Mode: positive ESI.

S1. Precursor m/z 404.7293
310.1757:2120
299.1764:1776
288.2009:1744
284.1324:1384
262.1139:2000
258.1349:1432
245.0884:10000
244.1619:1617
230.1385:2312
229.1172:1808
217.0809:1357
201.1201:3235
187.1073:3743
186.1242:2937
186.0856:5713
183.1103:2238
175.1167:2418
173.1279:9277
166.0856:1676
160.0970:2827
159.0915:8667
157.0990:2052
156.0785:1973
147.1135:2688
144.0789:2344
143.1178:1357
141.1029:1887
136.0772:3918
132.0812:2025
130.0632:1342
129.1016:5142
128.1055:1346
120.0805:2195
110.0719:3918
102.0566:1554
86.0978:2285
By mass alone: 159.0915 C10H11N2+, 141.1029 C7H13N2O+, 132.0812 C9H10N+, 120.0805 C8H10N+. Commonly read as 159.0915 (tryptophan immonium), 120.0805 (phenylalanine immonium), though other structures fit. Retention time: 178 s.

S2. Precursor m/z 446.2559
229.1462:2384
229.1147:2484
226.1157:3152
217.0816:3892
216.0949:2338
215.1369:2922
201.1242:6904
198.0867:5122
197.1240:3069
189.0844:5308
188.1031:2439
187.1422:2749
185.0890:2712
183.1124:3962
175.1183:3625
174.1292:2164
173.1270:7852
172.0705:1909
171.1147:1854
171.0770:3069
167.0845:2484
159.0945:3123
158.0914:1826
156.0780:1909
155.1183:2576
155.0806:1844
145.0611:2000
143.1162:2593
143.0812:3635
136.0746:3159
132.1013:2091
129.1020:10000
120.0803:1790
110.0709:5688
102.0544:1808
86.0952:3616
Best ion formula, uncertain: C19H36N5O7+. This scan alone may not settle the call. Confidence 0.71. Retention time: 180 s.
Assigned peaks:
  m/z 229.1147 C5H17N4O6+
  m/z 217.0816 C8H13N2O5+
  m/z 201.1242 C9H17N2O3+
  m/z 198.0867 C8H12N3O3+
  m/z 197.1240 C5H17N4O4+
  m/z 188.1031 C7H14N3O3+
  m/z 183.1124 C9H15N2O2+
  m/z 175.1183 C6H15N4O2+
  m/z 171.0770 C7H11N2O3+
  m/z 167.0845 C13H11+
  m/z 158.0914 C6H12N3O2+
  m/z 155.1183 C8H15N2O+
  m/z 155.0806 C7H11N2O2+
  m/z 145.0611 C5H9N2O3+
  m/z 143.0812 C6H11N2O2+
  m/z 136.0746 C6H8N4+•
  m/z 132.1013 C6H14NO2+
  m/z 129.1020 C6H13N2O+
  m/z 120.0803 C8H10N+
  m/z 110.0709 C5H8N3+
  m/z 102.0544 C4H8NO2+

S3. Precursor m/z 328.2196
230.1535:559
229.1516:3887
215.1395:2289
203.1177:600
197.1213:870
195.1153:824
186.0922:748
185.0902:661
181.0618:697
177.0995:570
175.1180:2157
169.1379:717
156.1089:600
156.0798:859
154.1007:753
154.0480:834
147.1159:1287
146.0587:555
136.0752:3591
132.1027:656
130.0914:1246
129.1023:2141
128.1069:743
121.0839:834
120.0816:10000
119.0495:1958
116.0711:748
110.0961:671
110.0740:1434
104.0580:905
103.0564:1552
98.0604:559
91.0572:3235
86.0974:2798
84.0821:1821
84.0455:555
By mass alone: 132.1027 C6H14NO2+, 120.0816 C8H10N+, 116.0711 C5H10NO2+, 110.0961 C7H12N+, 98.0604 C5H8NO+, 86.0974 C5H12N+. Commonly read as 120.0816 (phenylalanine immonium), 86.0974 (leucine or isoleucine immonium), though other structures fit. Retention time: 177 s.

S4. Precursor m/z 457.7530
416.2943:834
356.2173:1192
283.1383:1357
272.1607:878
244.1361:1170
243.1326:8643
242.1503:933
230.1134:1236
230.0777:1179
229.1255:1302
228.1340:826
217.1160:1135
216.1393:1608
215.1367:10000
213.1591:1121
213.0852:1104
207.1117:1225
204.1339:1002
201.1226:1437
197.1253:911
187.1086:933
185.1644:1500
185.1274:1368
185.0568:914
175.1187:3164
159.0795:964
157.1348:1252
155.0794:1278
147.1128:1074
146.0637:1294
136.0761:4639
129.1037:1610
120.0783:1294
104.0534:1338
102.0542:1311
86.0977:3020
By mass alone: 147.1128 C6H15N2O2+, 136.0761 C8H10NO+, 102.0542 C4H8NO2+. Commonly read as 136.0761 (tyrosine immonium), though other structures fit. Retention time: 179 s.

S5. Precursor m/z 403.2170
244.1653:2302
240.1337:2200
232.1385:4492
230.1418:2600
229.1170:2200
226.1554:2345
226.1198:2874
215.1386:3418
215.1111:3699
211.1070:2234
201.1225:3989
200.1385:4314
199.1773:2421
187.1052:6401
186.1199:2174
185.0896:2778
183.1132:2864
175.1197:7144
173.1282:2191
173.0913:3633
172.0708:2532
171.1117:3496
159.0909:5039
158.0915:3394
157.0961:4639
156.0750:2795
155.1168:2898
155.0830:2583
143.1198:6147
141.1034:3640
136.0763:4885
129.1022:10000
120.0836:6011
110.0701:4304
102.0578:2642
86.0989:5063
By mass alone: 172.0708 C6H10N3O3+, 159.0909 C10H11N2+, 158.0915 C6H12N3O2+, 136.0763 C8H10NO+. Commonly read as 159.0909 (tryptophan immonium), 136.0763 (tyrosine immonium), though other structures fit. Retention time: 186 s.

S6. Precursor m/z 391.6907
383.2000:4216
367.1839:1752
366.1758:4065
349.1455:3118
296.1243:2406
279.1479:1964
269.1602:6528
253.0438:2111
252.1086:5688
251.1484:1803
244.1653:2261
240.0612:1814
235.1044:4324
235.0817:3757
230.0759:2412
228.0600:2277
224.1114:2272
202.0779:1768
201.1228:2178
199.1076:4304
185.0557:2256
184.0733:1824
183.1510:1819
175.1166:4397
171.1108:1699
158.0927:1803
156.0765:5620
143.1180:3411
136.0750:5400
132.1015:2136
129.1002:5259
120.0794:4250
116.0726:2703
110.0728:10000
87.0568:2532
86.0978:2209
By mass alone: 156.0765 C6H10N3O2+. Retention time: 183 s.

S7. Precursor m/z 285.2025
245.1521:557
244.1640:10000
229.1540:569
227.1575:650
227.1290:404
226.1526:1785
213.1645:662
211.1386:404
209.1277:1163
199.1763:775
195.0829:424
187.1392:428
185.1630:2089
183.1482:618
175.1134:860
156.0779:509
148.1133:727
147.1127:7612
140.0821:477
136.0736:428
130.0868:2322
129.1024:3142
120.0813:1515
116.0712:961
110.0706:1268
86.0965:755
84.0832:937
By mass alone: 110.0706 C5H8N3+. Retention time: 183 s.

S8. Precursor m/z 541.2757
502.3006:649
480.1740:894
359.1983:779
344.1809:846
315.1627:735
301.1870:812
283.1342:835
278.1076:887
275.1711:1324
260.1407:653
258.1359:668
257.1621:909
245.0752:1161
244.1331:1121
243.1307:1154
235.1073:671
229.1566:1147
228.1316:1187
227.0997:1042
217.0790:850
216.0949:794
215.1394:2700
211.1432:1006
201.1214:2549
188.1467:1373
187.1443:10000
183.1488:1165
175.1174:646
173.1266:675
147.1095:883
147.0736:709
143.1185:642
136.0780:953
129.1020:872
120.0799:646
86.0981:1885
By mass alone: 143.1185 C7H15N2O+, 120.0799 C8H10N+. Retention time: 185 s.

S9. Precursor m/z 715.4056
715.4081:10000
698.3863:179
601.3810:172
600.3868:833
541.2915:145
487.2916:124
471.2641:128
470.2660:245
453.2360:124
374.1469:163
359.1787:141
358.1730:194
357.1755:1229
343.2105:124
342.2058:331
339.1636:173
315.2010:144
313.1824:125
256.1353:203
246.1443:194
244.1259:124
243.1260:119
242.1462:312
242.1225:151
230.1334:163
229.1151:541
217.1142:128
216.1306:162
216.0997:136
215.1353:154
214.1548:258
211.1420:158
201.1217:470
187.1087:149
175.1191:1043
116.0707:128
Losses from the precursor: NH3 to 698.3863. By mass alone: 116.0707 C5H10NO2+. Retention time: 180 s.

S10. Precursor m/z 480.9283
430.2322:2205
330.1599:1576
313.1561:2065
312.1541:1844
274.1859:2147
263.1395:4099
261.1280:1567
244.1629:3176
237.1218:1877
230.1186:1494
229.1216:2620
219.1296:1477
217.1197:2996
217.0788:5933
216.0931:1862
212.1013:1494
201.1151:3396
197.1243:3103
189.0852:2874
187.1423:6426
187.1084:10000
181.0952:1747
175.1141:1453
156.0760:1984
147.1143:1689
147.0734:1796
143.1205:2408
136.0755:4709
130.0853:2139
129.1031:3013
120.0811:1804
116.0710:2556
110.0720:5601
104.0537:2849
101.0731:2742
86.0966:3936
By mass alone: 156.0760 C6H10N3O2+, 129.1031 C6H13N2O+, 120.0811 C8H10N+, 116.0710 C5H10NO2+, 86.0966 C5H12N+. Commonly read as 120.0811 (phenylalanine immonium), 86.0966 (leucine or isoleucine immonium), though other structures fit. Retention time: 184 s.

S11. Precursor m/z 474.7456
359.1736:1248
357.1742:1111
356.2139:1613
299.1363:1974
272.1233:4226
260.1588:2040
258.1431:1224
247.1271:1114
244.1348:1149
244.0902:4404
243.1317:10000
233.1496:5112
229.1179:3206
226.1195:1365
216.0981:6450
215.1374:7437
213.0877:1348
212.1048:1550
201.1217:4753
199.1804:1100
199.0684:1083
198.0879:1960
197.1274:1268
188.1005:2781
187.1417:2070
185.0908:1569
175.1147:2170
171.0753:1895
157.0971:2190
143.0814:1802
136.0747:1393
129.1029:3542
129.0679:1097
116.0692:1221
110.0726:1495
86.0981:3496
By mass alone: 143.0814 C6H11N2O2+, 129.1029 C6H13N2O+. Retention time: 183 s.

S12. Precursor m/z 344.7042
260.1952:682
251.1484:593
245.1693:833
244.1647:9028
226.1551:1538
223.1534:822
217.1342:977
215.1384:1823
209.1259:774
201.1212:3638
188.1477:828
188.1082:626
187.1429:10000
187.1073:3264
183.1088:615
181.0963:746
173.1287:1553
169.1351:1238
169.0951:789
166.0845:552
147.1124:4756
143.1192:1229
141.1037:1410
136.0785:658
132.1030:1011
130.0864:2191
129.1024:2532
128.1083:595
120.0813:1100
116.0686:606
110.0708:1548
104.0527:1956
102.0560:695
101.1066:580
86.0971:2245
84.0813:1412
By mass alone: 120.0813 C8H10N+, 110.0708 C5H8N3+, 101.1066 C5H13N2+, 86.0971 C5H12N+, 84.0813 C5H10N+. Commonly read as 110.0708 (histidine immonium), 86.0971 (leucine or isoleucine immonium), though other structures fit. Retention time: 183 s.

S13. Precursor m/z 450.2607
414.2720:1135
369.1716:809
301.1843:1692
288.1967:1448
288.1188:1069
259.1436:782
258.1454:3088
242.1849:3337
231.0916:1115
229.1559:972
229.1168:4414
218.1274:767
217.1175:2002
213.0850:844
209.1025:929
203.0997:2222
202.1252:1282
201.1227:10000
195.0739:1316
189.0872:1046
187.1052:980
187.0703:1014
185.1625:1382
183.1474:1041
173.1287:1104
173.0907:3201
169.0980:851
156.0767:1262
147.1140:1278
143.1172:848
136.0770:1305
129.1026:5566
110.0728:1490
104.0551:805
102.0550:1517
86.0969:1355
By mass alone: 129.1026 C6H13N2O+, 102.0550 C4H8NO2+, 86.0969 C5H12N+. Retention time: 179 s.

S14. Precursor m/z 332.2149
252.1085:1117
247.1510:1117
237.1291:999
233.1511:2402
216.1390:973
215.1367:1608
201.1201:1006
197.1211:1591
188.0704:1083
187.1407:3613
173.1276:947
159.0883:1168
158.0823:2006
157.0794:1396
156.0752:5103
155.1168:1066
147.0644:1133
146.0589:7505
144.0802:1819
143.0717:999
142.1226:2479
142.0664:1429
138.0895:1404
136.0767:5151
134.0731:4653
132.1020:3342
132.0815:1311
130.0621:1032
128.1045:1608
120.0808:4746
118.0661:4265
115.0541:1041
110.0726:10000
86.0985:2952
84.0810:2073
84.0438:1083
By mass alone: 144.0802 C10H10N+, 132.0815 C9H10N+, 120.0808 C8H10N+, 118.0661 C8H8N+, 115.0541 C9H7+, 84.0810 C5H10N+, 84.0438 C4H6NO+. Commonly read as 120.0808 (phenylalanine immonium), 84.0810 (lysine or pipecolate immonium), though other structures fit. Retention time: 183 s.

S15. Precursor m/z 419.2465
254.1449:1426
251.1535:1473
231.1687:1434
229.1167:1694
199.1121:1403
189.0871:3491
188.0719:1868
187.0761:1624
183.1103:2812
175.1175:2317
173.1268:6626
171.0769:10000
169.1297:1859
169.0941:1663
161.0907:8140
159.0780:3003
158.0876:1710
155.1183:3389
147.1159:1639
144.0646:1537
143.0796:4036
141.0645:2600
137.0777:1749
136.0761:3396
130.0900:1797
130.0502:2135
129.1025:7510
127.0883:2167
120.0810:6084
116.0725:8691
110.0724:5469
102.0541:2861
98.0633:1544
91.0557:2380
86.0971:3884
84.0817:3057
Likely formula C18H34N4O7 ([M+H]+, ion C18H35N4O7+). This scan alone may not settle the call. Confidence 0.85. Retention time: 180 s.
Assigned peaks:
  m/z 199.1121 C14H15O+
  m/z 189.0871 C7H13N2O4+
  m/z 187.0761 C12H11O2+
  m/z 171.0769 C7H11N2O3+
  m/z 155.1183 C8H15N2O+
  m/z 147.1159 C11H15+
  m/z 144.0646 C6H10NO3+
  m/z 136.0761 C8H10NO+
  m/z 130.0502 C5H8NO3+
  m/z 129.1025 C6H13N2O+
  m/z 120.0810 C8H10N+
  m/z 102.0541 C4H8NO2+
  m/z 86.0971 C5H12N+
  m/z 84.0817 C5H10N+
Candidates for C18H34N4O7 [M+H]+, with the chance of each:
  18% CC(C)CC(NC(=O)C(NC(=O)C(NC(=O)C(N)CO)C(C)O)C(C)C)C(=O)O
  3% CCC(C)C(NC(=O)C(NC(=O)C(NC(=O)C(N)CO)C(C)O)C(C)C)C(=O)O (in silico)
  79% something else

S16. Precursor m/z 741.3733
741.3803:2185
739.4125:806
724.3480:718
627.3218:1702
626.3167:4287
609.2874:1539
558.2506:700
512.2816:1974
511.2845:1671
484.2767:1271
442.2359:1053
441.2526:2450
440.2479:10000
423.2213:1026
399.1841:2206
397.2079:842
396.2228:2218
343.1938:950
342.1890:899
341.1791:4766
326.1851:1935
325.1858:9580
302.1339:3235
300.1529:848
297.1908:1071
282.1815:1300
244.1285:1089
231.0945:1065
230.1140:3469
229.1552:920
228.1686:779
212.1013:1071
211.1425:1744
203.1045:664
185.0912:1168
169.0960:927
Best ion formula, uncertain: C32H53N8O12+. Confidence 0.70. Retention time: 184 s.
Assigned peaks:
  m/z 741.3803 C32H53N8O12+ (precursor)
  m/z 724.3480 C32H50N7O12+ (loss of NH3)
  m/z 558.2506 C22H36N7O10+ (loss of C10H17NO2)
  m/z 302.1339 C12H20N3O6+
  m/z 282.1815 C14H24N3O3+
  m/z 244.1285 C10H18N3O4+
  m/z 229.1552 C11H21N2O3+
  m/z 203.1045 C9H11N6+
  m/z 185.0912 C8H13N2O3+

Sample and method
Source: Mus musculus
Acquired on: maXis 4G
Run details: treatment: vehicle; material: ileum; extract: methanol-water (7:3)
Title: Bile acids gavage experiment
Keywords: bile acids, mice
